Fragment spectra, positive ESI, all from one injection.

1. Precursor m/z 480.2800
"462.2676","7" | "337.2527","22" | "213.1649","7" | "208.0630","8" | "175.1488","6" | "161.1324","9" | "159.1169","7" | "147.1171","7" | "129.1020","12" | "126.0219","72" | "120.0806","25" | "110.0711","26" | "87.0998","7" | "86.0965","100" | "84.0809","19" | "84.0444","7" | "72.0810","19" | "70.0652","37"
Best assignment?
Small ions: 161.1324 C12H17+, 159.1169 C12H15+, 147.1171 C11H15+, 129.1020 C6H13N2O+, 120.0806 C8H10N+, 110.0711 C5H8N3+, 86.0965 C5H12N+, 84.0809 C5H10N+, 84.0444 C4H6NO+, 72.0810 C4H10N+, 70.0652 C4H8N+. Possible markers: 120.0806 (phenylalanine immonium), 110.0711 (histidine immonium), 86.0965 (leucine or isoleucine immonium). RT = 3.6 min

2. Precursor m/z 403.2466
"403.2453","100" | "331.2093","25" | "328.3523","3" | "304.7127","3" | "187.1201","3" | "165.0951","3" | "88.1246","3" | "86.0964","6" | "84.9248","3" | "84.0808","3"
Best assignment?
Small ions: 86.0964 C5H12N+, 84.0808 C5H10N+. Possible markers: 86.0964 (leucine or isoleucine immonium). RT = 4.1 min

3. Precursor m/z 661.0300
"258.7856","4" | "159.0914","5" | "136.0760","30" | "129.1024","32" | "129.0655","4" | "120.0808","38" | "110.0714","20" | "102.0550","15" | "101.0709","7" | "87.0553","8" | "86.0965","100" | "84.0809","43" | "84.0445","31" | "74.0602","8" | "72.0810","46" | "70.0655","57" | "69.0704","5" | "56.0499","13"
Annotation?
Small ions: 159.0914 C10H11N2+, 136.0760 C8H10NO+, 129.1024 C6H13N2O+, 120.0808 C8H10N+, 110.0714 C5H8N3+, 102.0550 C4H8NO2+, 101.0709 C4H9N2O+, 87.0553 C3H7N2O+, 86.0965 C5H12N+, 84.0809 C5H10N+, 84.0445 C4H6NO+, 74.0602 C3H8NO+, 72.0810 C4H10N+, 70.0655 C4H8N+, 69.0704 C5H9+, 56.0499 C3H6N+. Possible markers: 136.0760 (tyrosine immonium), 120.0808 (phenylalanine immonium), 110.0714 (histidine immonium). RT = 4.2 min

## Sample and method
Organism or sample type: Mus musculus
Mass spectrometer: Q Exactive
Method: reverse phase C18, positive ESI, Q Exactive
Material: caecum
Extract: methanol-water (1:1)
Dataset: ABX 3D Mouse Plates 1-16
